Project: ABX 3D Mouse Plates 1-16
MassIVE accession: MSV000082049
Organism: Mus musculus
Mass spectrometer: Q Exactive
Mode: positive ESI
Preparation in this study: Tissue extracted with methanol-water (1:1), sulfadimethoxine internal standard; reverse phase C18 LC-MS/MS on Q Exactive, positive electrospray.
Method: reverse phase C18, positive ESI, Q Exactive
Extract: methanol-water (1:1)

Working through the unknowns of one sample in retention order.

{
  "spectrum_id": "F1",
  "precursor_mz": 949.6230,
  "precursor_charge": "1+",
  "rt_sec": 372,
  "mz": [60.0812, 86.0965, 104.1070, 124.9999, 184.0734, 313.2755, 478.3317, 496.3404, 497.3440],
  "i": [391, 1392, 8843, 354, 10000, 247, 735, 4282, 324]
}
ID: Low-mass fragments fit 104.1070 C5H14NO+, 86.0965 C5H12N+. Commonly read as 104.1070 (choline), though other structures fit.

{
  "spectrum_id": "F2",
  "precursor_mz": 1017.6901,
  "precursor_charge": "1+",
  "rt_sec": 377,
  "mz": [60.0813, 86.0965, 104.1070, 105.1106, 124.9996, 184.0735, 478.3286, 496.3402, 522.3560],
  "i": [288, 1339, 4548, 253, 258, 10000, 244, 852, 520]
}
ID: Low-mass fragments fit 104.1070 C5H14NO+, 86.0965 C5H12N+. Commonly read as 104.1070 (choline), though other structures fit.

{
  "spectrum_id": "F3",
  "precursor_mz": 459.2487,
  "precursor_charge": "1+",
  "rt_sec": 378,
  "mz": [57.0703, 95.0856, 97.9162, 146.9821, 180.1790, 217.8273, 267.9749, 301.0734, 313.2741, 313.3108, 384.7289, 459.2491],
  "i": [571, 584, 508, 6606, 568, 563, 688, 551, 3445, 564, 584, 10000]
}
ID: Ion C21H41NaO7P+, likely [M+Na]+ of C21H41O7P; structure open. Likely class: Glycerophospholipids. Confidence 0.74.
Ranked candidates for C21H41O7P [M+Na]+: C=COP(=O)(O)OCC(O)COC(=O)CCCCCCCCCCCCCCC (25%); CCCCCCCCCCCCCCCC(=O)OCC(O)COP1(=O)OCCO1 (in silico) (10%); something else (65%)
Fragment ions: 57.0703 C4H9+; 95.0856 C7H11+; 146.9821 C2H5NaO4P+; 313.2741 C19H37O3+; 313.3108 C20H41O2+; 459.2491 C21H41NaO7P+ (precursor)

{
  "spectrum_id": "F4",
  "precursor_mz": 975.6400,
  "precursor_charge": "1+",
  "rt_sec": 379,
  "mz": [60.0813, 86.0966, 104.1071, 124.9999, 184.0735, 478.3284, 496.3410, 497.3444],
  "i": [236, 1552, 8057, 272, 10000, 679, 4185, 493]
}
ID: Low-mass fragments fit 104.1071 C5H14NO+, 86.0966 C5H12N+. Commonly read as 104.1071 (choline), though other structures fit.

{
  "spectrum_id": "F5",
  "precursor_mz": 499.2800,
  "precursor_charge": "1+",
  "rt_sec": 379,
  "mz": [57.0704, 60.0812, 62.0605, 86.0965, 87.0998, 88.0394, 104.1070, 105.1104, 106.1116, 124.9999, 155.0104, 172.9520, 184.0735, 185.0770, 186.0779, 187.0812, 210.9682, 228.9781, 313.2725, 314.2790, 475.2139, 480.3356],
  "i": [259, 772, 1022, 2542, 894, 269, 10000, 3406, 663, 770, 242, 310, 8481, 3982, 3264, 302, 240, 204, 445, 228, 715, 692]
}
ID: Low-mass fragments fit 104.1070 C5H14NO+, 86.0965 C5H12N+, 62.0605 C2H8NO+, 60.0812 C3H10N+. Commonly read as 104.1070 (choline), though other structures fit.

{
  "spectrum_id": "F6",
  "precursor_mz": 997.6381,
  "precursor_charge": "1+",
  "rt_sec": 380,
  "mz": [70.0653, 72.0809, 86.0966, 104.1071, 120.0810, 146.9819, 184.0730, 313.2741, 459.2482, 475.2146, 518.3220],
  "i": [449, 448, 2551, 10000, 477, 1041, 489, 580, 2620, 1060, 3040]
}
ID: Low-mass fragments fit 104.1071 C5H14NO+, 86.0966 C5H12N+. Commonly read as 104.1071 (choline), though other structures fit.

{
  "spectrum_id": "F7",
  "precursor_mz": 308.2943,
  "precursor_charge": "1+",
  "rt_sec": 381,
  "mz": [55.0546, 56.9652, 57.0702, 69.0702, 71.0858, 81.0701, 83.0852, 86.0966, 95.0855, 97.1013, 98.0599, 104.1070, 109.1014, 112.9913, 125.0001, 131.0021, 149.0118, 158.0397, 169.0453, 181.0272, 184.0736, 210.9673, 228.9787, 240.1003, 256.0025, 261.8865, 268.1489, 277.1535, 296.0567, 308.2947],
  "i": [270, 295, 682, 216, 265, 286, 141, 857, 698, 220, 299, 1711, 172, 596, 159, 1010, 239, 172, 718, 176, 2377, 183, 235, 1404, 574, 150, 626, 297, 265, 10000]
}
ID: Low-mass fragments fit 109.1014 C8H13+, 104.1070 C5H14NO+, 98.0599 C5H8NO+, 97.1013 C7H13+, 95.0855 C7H11+, 86.0966 C5H12N+, 83.0852 C6H11+, 81.0701 C6H9+, 71.0858 C5H11+, 69.0702 C5H9+, 57.0702 C4H9+, 55.0546 C4H7+. Commonly read as 104.1070 (choline), though other structures fit.

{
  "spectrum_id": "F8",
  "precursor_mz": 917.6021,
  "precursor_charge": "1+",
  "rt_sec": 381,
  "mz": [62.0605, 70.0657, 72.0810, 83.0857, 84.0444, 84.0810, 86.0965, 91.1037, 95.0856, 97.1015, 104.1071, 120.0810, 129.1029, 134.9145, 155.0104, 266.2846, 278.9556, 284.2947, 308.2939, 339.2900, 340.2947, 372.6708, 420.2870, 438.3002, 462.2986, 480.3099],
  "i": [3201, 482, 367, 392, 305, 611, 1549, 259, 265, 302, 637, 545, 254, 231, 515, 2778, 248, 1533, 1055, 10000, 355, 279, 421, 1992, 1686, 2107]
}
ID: Low-mass fragments fit 120.0810 C8H10N+, 104.1071 C5H14NO+, 86.0965 C5H12N+, 84.0810 C5H10N+, 62.0605 C2H8NO+. Commonly read as 86.0965 (leucine or isoleucine immonium), though other structures fit.

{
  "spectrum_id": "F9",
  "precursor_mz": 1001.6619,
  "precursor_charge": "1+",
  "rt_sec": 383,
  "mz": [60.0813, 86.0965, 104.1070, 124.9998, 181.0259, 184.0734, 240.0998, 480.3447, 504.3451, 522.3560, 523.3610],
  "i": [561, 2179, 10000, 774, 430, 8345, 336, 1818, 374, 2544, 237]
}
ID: Low-mass fragments fit 104.1070 C5H14NO+, 86.0965 C5H12N+, 60.0813 C3H10N+. Commonly read as 104.1070 (choline), though other structures fit.

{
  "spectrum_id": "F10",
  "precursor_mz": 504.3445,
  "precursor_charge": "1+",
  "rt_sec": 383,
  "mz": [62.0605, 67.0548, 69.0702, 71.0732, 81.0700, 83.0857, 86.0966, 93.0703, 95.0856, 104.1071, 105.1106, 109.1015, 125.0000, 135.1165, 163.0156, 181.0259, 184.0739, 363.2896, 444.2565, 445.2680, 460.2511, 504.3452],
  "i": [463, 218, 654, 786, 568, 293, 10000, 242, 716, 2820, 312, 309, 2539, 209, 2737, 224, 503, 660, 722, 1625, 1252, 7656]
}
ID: Ion formula probably C26H51NO6P+. Likely class: Glycerophospholipids. Confidence 0.84.
Fragment ions: 62.0605 C2H8NO+; 69.0702 C5H9+; 81.0700 C6H9+; 86.0966 C5H12N+; 95.0856 C7H11+; 104.1071 C5H14NO+; 125.0000 C2H6O4P+; 163.0156 C5H8O4P+; 184.0739 C5H15NO4P+; 363.2896 C23H39O3+; 504.3452 C26H51NO6P+ (precursor)

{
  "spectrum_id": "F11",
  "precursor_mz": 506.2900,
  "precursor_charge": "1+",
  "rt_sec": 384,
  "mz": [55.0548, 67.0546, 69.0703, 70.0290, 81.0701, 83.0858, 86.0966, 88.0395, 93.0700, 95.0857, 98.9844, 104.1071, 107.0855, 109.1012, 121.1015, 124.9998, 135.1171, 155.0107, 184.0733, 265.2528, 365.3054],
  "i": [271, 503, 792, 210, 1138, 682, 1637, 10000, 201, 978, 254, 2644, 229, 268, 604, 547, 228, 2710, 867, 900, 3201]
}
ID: Ion formula probably C24H45NO8P+. Another ion of the same compound would help confirm this. Confidence 0.53.
Fragment ions: 67.0546 C5H7+; 69.0703 C5H9+; 81.0701 C6H9+; 83.0858 C6H11+; 86.0966 C5H12N+; 88.0395 C3H6NO2+; 95.0857 C7H11+; 104.1071 C5H14NO+; 121.1015 C9H13+; 124.9998 C2H6O4P+; 155.0107 C3H8O5P+; 184.0733 C5H15NO4P+; 265.2528 C18H33O+; 365.3054 C23H41O3+

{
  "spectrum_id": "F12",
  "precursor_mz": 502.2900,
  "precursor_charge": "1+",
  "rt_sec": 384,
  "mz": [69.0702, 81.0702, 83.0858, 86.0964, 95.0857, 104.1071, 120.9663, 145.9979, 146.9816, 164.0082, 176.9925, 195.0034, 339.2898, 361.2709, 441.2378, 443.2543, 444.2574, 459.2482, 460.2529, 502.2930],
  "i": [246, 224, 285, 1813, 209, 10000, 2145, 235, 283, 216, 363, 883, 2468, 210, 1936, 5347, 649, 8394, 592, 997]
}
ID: Likely the lipid LPE 18:1 (C23H46NO7P, [M+Na]+). Confidence 0.87.
Fragment ions: 86.0964 C5H12N+; 104.1071 C5H14NO+; 195.0034 C3H9NaO6P+; 339.2898 C21H39O3+; 441.2378 C21H39NaO6P+ loss of C2H7NO; 459.2482 C21H41NaO7P+ loss of C2H5N; 502.2930 C23H46NNaO7P+ (precursor)

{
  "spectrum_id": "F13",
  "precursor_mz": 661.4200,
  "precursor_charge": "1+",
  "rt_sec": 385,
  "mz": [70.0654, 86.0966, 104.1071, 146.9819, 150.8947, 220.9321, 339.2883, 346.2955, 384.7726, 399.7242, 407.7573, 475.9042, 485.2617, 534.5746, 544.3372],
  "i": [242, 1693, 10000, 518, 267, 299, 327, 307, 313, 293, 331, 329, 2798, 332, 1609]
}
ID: Low-mass fragments fit 104.1071 C5H14NO+, 86.0966 C5H12N+. Commonly read as 104.1071 (choline), 86.0966 (leucine or isoleucine immonium), though other structures fit.

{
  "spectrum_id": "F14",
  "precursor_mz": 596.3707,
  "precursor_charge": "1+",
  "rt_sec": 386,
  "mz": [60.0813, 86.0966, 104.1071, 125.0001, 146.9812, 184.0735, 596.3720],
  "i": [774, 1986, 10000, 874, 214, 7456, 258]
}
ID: A weak lead: LPC 24:6, C32H54NO7P, [M+H]+. Confidence 0.58.
Fragment ions: 60.0813 C3H10N+; 86.0966 C5H12N+; 104.1071 C5H14NO+; 125.0001 C2H6O4P+; 184.0735 C5H15NO4P+; 596.3720 C32H55NO7P+ (precursor)

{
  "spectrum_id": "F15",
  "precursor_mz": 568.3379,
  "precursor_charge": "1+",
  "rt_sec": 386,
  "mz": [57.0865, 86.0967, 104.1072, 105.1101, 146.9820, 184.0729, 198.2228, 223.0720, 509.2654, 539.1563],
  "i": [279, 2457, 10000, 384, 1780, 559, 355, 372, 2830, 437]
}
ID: A weak lead: LPC 20:3, C28H52NO7P, [M+Na]+. Confidence 0.63.
Fragment ions: 86.0967 C5H12N+; 104.1072 C5H14NO+; 146.9820 C2H5NaO4P+; 509.2654 C25H43NaO7P+ loss of C3H9N

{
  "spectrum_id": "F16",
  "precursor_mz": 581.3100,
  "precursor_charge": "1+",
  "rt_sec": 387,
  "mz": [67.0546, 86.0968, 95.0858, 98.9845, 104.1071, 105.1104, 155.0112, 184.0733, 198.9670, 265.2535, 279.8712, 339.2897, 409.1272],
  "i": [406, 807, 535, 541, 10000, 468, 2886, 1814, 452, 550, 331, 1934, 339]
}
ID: The ion is C27H50O11P+. This scan alone may not settle the call. Some main peaks are unassigned, so the spectrum may be mixed.
